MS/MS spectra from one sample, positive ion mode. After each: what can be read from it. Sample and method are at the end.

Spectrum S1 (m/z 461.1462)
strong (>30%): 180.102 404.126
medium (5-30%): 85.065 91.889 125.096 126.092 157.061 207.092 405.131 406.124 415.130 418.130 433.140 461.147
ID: [M+Na]+ of C22H23ClN6O2; a weak lead is CCCC(O)c1nc(Cl)c(CO)n1Cc1ccc(-c2ccccc2-c2nn[nH]n2)cc1 or something close to it. This scan alone may not settle the call. RT = 199 s.
Candidates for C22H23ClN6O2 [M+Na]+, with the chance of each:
  17% CCCC(O)c1nc(Cl)c(CO)n1Cc1ccc(-c2ccccc2-c2nn[nH]n2)cc1
  13% CC(O)CCc1nc(Cl)c(CO)n1Cc1ccc(-c2ccccc2-c2nn[nH]n2)cc1
  9% CCCCc1nc(Cl)c(C(O)O)n1Cc1ccc(-c2ccccc2-c2nn[nH]n2)cc1
  61% none of these
Assigned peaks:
  461.147: C22H23ClN6NaO2+ precursor
  404.126: C20H20ClN5NaO+
  126.092: C7H12NO+
  125.096: C8H13O+
  85.065: C5H9O+

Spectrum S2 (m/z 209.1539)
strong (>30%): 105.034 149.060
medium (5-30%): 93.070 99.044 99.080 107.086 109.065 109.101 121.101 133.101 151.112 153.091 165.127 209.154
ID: Likely formula C13H20O2 ([M+H]+, ion C13H21O2+). RT = 200 s.
Assigned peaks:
  209.154: C13H21O2+ precursor
  165.127: C11H17O+
  153.091: C9H13O2+
  151.112: C10H15O+
  133.101: C10H13+
  121.101: C9H13+
  109.101: C8H13+
  109.065: C7H9O+
  107.086: C8H11+
  105.034: C7H5O+
  99.080: C6H11O+
  99.044: C5H7O2+
  93.070: C7H9+

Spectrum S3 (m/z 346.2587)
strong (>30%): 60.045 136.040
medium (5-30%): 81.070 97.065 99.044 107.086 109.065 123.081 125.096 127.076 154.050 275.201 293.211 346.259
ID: The ion is C18H36NO5+. This scan alone may not settle the call. RT = 201 s.
Assigned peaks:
  346.259: C18H36NO5+ precursor
  293.211: C18H29O3+
  275.201: C18H27O2+
  154.050: C7H8NO3+
  127.076: C7H11O2+
  125.096: C8H13O+
  123.081: C8H11O+
  109.065: C7H9O+
  107.086: C8H11+
  99.044: C5H7O2+
  97.065: C6H9O+
  81.070: C6H9+

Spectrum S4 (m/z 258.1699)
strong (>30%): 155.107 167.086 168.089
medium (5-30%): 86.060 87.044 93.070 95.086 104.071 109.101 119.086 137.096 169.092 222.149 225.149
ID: The ion is C13H24NO4+. This scan alone may not settle the call. Much of the strong signal is not assigned to this ion. RT = 201 s

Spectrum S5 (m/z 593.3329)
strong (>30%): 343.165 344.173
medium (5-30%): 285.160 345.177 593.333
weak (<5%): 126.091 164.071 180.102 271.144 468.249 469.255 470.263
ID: Likely formula C33H44N4O6 ([M+H]+, ion C33H45N4O6+). Likely class: Tetrapyrroles and derivatives. RT = 202 s.
Candidates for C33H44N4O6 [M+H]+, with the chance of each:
  16% CCC1=C(C)C(Cc2[nH]c(C=C3N=C(CC4NC(=O)C(C)C4CC)C(C)=C3CCC(=O)O)c(CCC(=O)O)c2C)NC1=O (in silico)
  84% none of these
Assigned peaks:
  593.333: C33H45N4O6+ precursor
  468.249: C26H34N3O5+
  344.173: C19H24N2O4+•
  343.165: C19H23N2O4+
  285.160: C17H21N2O2+

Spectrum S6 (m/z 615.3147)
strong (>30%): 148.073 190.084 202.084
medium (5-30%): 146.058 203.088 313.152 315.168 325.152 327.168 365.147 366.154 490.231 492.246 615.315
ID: [M+Na]+ of C33H44N4O6; best candidate, uncertain: Urobilinogen, CCC1=C(C)C(Cc2[nH]c(Cc3[nH]c(CC4NC(=O)C(C)=C4CC)c(C)c3CCC(=O)O)c(CCC(=O)O)c2C)NC1=O. Likely class: Tetrapyrroles and derivatives. RT = 202 s.
Candidates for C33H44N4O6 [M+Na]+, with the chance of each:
  64% Urobilinogen, CCC1=C(C)C(Cc2[nH]c(Cc3[nH]c(CC4NC(=O)C(C)=C4CC)c(C)c3CCC(=O)O)c(CCC(=O)O)c2C)NC1=O
  4% CCC1=C(C)C(Cc2[nH]c(Cc3[nH]c(CC4NC(=O)C(CC)=C4C)c(C)c3CCC(=O)O)c(CCC(=O)O)c2C)NC1=O
  32% none of these
Assigned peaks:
  615.315: C33H44N4NaO6+ precursor
  492.246: C26H35N3NaO5+
  490.231: C26H33N3NaO5+
  366.154: C16H22N4O6+•
  365.147: C19H22N2NaO4+
  327.168: C17H24N2NaO3+
  325.152: C17H22N2NaO3+
  315.168: C16H24N2NaO3+
  313.152: C16H22N2NaO3+
  202.084: C10H13NNaO2+
  190.084: C9H13NNaO2+
  148.073: C7H11NNaO+
  146.058: C7H9NNaO+

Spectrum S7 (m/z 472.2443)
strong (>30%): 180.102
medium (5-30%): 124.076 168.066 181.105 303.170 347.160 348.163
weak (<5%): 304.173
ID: Ion formula probably C25H34N3O6+. This scan alone may not settle the call. RT = 203 s.
Assigned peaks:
  347.160: C18H23N2O5+
  303.170: C17H23N2O3+
  180.102: C10H14NO2+
  168.066: C8H10NO3+
  124.076: C7H10NO+

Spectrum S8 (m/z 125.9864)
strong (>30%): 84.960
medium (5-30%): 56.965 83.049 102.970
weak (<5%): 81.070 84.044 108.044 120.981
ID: Reads as calcium adduct ion (CaC3H4NO2+). RT = 204 s
